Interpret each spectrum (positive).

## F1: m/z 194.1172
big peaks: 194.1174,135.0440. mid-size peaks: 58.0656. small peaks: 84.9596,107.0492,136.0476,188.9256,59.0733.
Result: Neutral losses: C3H9N to 135.0440. Peaks explained: 135.0440 C8H7O2+, 107.0492 C7H7O+, 58.0656 C3H8N+. [M]+ of C11H16NO2; best candidate, uncertain: (4-carboxyphenyl)methyl-trimethylazanium, C[N+](C)(C)Cc1ccc(C(=O)O)cc1. Estimated probability 0.57. Retention 3 s.
Structure candidates for C11H16NO2 [M]+, most likely first: (4-carboxyphenyl)methyl-trimethylazanium, C[N+](C)(C)Cc1ccc(C(=O)O)cc1, p=57%; (3-carboxyphenyl)methyl-trimethylazanium, C[N+](C)(C)Cc1cccc(C(=O)O)c1, p=6%; not listed, p=37%

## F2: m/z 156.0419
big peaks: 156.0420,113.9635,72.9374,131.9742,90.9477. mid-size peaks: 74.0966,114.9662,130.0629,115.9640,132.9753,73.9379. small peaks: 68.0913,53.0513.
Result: Likely inorganic or metal-containing ion. A better scan would help confirm this. Estimated probability 0.78. Retention 3 s.

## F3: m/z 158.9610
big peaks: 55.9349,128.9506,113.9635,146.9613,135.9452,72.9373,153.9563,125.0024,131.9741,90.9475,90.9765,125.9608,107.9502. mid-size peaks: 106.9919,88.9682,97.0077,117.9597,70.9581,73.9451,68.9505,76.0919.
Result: Likely inorganic or metal-containing ion. Estimated probability 0.80. Retention 5 s.

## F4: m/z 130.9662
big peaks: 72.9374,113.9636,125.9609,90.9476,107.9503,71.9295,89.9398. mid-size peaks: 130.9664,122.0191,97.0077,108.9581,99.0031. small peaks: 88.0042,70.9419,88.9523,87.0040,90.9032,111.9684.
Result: Likely inorganic or metal-containing ion. Estimated probability 0.80. Retention 12 s.

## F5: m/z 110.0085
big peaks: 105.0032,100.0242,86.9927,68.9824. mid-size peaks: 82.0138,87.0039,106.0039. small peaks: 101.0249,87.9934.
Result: Likely magnesium adduct ion: MgC3H4NO2+. Estimated probability 0.96. Retention 14 s.

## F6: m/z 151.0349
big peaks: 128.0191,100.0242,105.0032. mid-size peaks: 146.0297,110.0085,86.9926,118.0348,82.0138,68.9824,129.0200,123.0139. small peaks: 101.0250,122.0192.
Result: Likely magnesium adduct ion: MgC5H7N2O2+. Estimated probability 0.79. Retention 14 s.

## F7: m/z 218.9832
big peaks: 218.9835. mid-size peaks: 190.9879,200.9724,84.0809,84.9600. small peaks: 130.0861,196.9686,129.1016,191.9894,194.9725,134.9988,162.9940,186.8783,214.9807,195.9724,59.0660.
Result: Neutral losses: H2O to 200.9724, CO to 190.9879. Best ion formula, uncertain: C7H4N2NaO3S+. This spectrum alone may not be enough to confirm it. Retention 14 s.

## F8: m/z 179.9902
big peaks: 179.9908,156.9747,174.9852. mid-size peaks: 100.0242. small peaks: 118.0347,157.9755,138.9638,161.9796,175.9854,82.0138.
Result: Likely inorganic or metal-containing ion. Estimated probability 0.80. Retention 14 s.

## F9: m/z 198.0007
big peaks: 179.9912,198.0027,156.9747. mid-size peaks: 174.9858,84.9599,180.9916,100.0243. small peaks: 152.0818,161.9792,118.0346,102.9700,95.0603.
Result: Likely inorganic or metal-containing ion. A better scan would help confirm this. Estimated probability 0.78. Retention 15 s.

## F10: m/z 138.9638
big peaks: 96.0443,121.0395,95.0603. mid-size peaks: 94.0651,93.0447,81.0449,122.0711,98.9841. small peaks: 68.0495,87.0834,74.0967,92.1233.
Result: No formula scored well. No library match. Retention 16 s.

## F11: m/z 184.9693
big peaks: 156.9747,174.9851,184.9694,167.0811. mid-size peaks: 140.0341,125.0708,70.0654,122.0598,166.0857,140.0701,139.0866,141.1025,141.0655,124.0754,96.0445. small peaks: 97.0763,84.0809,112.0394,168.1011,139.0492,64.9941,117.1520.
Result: Likely inorganic or metal-containing ion. A better scan would help confirm this. Estimated probability 0.78. Retention 16 s.

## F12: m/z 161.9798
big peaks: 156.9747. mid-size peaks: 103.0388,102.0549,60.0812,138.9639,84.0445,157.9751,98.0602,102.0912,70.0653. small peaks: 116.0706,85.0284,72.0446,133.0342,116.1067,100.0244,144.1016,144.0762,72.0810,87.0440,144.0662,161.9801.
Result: No formula scored well. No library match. Retention 16 s.

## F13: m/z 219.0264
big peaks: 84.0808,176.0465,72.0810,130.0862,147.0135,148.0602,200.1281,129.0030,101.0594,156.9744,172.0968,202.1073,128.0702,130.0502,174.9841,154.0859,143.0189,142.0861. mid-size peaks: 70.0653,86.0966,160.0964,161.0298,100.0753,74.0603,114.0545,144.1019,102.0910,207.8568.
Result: Small ions: 130.0502 C5H8NO3+, 114.0545 C5H8NO2+, 74.0603 C3H8NO+, 70.0653 C4H8N+. Commonly read as 70.0653 (proline immonium), though other structures fit. No formula scored well. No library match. Retention 16 s.

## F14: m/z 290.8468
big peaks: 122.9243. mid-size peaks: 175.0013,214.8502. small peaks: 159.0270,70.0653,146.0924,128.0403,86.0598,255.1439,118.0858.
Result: Likely inorganic or metal-containing ion. A better scan would help confirm this. Estimated probability 0.78. Retention 17 s.

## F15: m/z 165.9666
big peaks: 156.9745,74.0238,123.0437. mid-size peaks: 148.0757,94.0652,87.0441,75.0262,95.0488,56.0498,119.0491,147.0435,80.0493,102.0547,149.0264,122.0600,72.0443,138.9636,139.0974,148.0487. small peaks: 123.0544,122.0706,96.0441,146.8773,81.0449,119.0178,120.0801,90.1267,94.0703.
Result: No formula scored well. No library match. Retention 17 s.

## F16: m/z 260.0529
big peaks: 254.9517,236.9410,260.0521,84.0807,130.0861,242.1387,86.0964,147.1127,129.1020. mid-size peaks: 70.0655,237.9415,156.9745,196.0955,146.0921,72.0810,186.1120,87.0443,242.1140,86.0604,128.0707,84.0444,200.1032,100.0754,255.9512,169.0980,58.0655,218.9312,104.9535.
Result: Best ion formula, uncertain: C8H15KNO6+. Another ion of the same compound would help confirm this. Retention 17 s.

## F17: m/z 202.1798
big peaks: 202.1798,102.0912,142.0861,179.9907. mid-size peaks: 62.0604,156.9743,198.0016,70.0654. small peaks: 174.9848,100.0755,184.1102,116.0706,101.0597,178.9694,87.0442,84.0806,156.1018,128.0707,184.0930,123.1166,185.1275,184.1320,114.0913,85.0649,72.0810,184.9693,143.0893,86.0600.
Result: Peaks explained: 102.0912 C5H12NO+, 70.0654 C4H8N+, 62.0604 C2H8NO+. [M+H]+ of C11H23NO2; probably 4-Hydroxy-1-(2-hydroxyethyl)-2,2,6,6-tetramethylpiperidine, CC1(C)CC(O)CC(C)(C)N1CCO or a near isomer. Retention 18 s.

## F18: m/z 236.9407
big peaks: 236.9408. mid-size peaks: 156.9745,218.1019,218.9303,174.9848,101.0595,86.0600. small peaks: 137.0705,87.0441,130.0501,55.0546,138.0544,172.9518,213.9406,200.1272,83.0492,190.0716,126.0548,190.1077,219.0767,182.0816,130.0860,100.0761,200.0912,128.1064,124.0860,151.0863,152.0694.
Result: Likely inorganic or metal-containing ion. A better scan would help confirm this. Estimated probability 0.78. Retention 19 s.

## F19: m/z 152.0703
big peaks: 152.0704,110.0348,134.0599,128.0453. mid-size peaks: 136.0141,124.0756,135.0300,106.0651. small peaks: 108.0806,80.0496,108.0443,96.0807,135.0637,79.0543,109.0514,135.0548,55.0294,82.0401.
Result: Neutral losses: H2O to 134.0599. The ion is C8H10NO2+. Retention 20 s.

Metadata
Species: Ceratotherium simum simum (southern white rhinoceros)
Instrument: Q Exactive
Preparation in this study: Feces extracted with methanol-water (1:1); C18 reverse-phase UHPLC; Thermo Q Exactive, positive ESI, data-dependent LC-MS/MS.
Sample metadata: health: healthy; method: C18 reverse phase, positive ESI, Q Exactive; sex: female; latitude and longitude as deposited: 32.88 N, 117.23 W; material: feces; setting: zoo; extract: methanol-water (1:1)
Title: SD Zoo - Rhino fecal samples 2019
Keywords: Rhino, fecal
